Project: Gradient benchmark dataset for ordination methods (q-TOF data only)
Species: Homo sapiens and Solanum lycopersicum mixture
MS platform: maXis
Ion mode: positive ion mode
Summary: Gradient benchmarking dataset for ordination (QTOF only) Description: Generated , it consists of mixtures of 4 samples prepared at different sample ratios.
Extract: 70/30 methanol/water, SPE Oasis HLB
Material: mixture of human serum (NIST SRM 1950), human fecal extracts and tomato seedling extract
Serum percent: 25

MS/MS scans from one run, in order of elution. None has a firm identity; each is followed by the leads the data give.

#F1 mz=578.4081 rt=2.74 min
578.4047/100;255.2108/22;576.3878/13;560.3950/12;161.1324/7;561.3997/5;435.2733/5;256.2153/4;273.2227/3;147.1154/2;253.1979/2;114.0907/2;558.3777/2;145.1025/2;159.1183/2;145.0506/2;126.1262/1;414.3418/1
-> Fragment formulas: 560.3950 C33H54NO6+, 435.2733 C25H39O6+, 255.2108 C19H27+, 161.1324 C12H17+. Ion C33H56NO7+, likely [M+H]+ of C33H55NO7; structure open. Class: Steroids and steroid derivatives.
Possible structures for C33H55NO7 [M+H]+ (probability): 0.47 CC1CCC2(NC1)OC1CC3C4CCC5CC(OC6OC(CO)C(O)C(O)C6O)CCC5(C)C4CCC3(C)C1C2C; 0.19 Capsicastrine, CC1CCC(C(C)C2C(O)CC3C4CC=C5CC(OC6OC(CO)C(O)C(O)C6O)CCC5(C)C4CCC32C)NC1; 0.34 not listed

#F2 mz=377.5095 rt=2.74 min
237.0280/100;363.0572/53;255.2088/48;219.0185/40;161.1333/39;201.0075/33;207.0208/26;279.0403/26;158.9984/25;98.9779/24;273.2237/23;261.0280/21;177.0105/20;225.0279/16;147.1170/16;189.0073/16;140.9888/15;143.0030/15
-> By mass alone: 161.1333 C12H17+, 147.1170 C11H15+. No formula scored well. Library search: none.

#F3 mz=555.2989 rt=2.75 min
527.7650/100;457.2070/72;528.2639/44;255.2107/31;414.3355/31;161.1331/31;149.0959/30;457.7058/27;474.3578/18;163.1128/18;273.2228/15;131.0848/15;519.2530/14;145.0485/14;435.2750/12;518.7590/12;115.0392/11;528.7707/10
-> By mass alone: 163.1128 C11H15O+, 161.1331 C12H17+, 115.0392 C5H7O3+. No formula scored well. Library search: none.

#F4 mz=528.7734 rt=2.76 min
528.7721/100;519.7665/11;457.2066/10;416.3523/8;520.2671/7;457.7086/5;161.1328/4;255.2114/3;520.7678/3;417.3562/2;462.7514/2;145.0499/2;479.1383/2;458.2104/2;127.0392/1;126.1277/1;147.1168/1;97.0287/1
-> By mass alone: 161.1328 C12H17+, 147.1168 C11H15+, 126.1277 C8H16N+. No formula scored well. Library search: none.

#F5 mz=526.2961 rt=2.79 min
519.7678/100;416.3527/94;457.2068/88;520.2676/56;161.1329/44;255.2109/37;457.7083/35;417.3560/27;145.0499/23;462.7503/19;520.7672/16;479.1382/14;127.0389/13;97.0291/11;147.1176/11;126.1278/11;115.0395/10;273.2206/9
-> By mass alone: 161.1329 C12H17+, 147.1176 C11H15+, 126.1278 C8H16N+, 115.0395 C5H7O3+, 97.0291 C5H5O2+. No formula scored well. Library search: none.

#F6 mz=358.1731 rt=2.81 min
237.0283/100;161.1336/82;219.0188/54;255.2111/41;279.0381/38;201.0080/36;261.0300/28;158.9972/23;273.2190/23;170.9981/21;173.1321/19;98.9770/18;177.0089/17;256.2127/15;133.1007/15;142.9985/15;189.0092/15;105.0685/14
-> Reads as calcium adduct ion (CaC10H30N4O7+).

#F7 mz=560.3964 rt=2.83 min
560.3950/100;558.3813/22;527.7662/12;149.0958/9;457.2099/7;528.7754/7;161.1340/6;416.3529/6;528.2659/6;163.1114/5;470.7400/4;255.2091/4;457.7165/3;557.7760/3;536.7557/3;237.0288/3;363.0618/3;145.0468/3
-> No formula scored well. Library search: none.

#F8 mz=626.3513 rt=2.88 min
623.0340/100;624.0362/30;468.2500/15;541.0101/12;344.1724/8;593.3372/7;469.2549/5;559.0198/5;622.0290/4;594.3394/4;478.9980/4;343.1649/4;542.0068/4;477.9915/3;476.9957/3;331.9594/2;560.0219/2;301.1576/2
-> Tentative composition C30H53NNaO11+. Another ion of the same compound would help confirm this. Some main peaks are unassigned, so the spectrum may be mixed.

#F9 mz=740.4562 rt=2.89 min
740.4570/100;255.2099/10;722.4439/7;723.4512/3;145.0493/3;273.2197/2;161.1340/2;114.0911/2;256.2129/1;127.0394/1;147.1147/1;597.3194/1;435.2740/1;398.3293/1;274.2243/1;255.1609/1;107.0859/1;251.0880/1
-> Precursor loses H2O to 722.4439. By mass alone: 127.0394 C6H7O3+, 107.0859 C8H11+. No formula scored well. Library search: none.

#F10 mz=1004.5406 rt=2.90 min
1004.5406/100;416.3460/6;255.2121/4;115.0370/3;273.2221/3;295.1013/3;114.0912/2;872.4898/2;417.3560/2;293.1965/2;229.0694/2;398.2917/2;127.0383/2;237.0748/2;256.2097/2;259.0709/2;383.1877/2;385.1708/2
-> Ion C49H82NO20+, likely [M+H]+ of C49H81NO20; structure open. Class: Steroids and steroid derivatives. A better scan would help confirm this.

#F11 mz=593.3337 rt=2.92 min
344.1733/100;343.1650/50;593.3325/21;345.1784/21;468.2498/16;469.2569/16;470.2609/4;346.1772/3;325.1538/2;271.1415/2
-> Fragments: 469.2569 C28H37O6+, 468.2498 C26H34N3O5+, 343.1650 C19H23N2O4+. Ion C33H45N4O6+, likely [M+H]+ of C33H44N4O6; structure open. Class: Tetrapyrroles and derivatives.
Possible structures for C33H44N4O6 [M+H]+ (probability): 0.16 CCC1=C(C)C(Cc2[nH]c(C=C3N=C(CC4NC(=O)C(C)C4CC)C(C)=C3CCC(=O)O)c(CCC(=O)O)c2C)NC1=O (in silico); 0.84 not listed

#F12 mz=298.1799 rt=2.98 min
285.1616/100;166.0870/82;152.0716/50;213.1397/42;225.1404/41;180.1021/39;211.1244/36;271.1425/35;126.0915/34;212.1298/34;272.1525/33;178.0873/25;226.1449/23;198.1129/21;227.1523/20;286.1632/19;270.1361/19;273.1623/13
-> By mass alone: 152.0716 C8H10NO2+. No formula scored well. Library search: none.

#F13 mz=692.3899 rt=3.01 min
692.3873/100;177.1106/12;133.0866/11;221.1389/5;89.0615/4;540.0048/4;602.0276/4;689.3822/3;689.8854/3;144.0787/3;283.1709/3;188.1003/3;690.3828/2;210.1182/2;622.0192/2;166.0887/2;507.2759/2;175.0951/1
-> By mass alone: 133.0866 C6H13O3+. Possible markers: 133.0866 (polyethylene glycol unit). No formula scored well. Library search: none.

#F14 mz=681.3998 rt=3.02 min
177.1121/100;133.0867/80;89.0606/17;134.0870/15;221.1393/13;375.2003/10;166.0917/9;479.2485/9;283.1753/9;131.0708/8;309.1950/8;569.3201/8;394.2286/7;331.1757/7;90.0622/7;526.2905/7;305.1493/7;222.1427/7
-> By mass alone: 133.0867 C6H13O3+, 131.0708 C6H11O3+, 89.0606 C4H9O2+. Possible markers: 133.0867 (polyethylene glycol unit), 89.0606 (polyethylene glycol unit). No formula scored well. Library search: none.

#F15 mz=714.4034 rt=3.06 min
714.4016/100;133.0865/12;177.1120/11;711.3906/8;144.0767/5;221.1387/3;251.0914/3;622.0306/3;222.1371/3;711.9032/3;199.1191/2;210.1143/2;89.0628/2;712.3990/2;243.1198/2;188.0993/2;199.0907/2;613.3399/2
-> By mass alone: 144.0767 C5H10N3O2+, 133.0865 C6H13O3+. Possible markers: 133.0865 (polyethylene glycol unit). No formula scored well. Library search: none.

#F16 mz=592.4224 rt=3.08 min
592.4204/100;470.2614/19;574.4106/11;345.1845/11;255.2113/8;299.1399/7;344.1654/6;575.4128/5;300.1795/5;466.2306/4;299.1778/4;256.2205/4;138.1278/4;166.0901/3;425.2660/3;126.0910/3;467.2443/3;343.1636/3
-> Precursor loses H2O to 574.4106. Ion C34H58NO7+, likely [M+H]+ of C34H57NO7; structure open.

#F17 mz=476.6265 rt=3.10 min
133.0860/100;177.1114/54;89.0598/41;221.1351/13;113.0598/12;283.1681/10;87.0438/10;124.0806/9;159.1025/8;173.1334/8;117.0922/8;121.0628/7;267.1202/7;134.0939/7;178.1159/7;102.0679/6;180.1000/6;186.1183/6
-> By mass alone: 173.1334 C13H17+, 159.1025 C8H15O3+, 117.0922 C6H13O2+, 89.0598 C4H9O2+, 87.0438 C4H7O2+. Possible markers: 89.0598 (polyethylene glycol unit). No formula scored well. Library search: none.

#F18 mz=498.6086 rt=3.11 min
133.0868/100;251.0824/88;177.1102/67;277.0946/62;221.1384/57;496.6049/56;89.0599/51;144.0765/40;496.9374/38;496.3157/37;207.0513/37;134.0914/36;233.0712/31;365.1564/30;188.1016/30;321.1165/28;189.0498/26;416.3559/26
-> By mass alone: 144.0765 C5H10N3O2+, 133.0868 C6H13O3+, 89.0599 C4H9O2+. Possible markers: 133.0868 (polyethylene glycol unit), 89.0599 (polyethylene glycol unit). No formula scored well. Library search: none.

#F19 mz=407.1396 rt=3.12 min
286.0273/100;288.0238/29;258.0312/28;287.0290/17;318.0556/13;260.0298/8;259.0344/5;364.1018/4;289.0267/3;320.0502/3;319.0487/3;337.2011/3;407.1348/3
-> [M+H]+ of C20H23ClN2O5, probably Amlodipine metabolite M9, CCOC(=O)c1c(COCCN)nc(C)c(C(=O)OC)c1-c1ccccc1Cl. Some main peaks are unassigned, so the spectrum may be mixed.

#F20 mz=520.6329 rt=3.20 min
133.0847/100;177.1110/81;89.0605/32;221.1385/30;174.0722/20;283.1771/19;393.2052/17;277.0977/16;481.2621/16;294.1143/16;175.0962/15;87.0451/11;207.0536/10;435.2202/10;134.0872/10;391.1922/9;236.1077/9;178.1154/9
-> By mass alone: 89.0605 C4H9O2+, 87.0451 C4H7O2+. Possible markers: 89.0605 (polyethylene glycol unit). No formula scored well. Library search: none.

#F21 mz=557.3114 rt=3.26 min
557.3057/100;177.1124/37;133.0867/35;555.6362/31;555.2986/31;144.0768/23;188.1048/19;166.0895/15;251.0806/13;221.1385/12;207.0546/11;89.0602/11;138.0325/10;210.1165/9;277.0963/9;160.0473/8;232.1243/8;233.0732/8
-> By mass alone: 144.0768 C5H10N3O2+, 133.0867 C6H13O3+, 89.0602 C4H9O2+. Possible markers: 133.0867 (polyethylene glycol unit), 89.0602 (polyethylene glycol unit). No formula scored well. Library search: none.

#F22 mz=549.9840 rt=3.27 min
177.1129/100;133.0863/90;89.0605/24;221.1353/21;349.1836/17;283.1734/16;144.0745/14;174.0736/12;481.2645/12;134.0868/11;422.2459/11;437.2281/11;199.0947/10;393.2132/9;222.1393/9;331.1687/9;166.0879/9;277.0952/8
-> By mass alone: 133.0863 C6H13O3+, 89.0605 C4H9O2+. Possible markers: 133.0863 (polyethylene glycol unit), 89.0605 (polyethylene glycol unit). No formula scored well. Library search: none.

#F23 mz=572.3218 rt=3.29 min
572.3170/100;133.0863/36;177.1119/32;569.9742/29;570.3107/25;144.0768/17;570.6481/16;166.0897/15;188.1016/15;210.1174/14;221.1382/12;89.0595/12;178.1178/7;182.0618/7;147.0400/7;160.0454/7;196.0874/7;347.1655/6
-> By mass alone: 144.0768 C5H10N3O2+, 133.0863 C6H13O3+, 89.0595 C4H9O2+. Possible markers: 133.0863 (polyethylene glycol unit), 89.0595 (polyethylene glycol unit). No formula scored well. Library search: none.

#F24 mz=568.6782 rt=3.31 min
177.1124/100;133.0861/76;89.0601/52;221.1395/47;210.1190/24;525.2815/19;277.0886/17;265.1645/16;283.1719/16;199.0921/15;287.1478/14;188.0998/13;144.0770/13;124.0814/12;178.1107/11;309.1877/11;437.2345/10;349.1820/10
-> By mass alone: 144.0770 C5H10N3O2+, 89.0601 C4H9O2+. Possible markers: 89.0601 (polyethylene glycol unit). No formula scored well. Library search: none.

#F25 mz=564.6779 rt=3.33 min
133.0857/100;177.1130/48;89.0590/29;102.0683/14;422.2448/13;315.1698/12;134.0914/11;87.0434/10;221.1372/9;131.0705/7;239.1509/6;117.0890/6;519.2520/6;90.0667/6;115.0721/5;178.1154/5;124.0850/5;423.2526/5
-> By mass alone: 89.0590 C4H9O2+, 87.0434 C4H7O2+. Possible markers: 89.0590 (polyethylene glycol unit). No formula scored well. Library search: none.
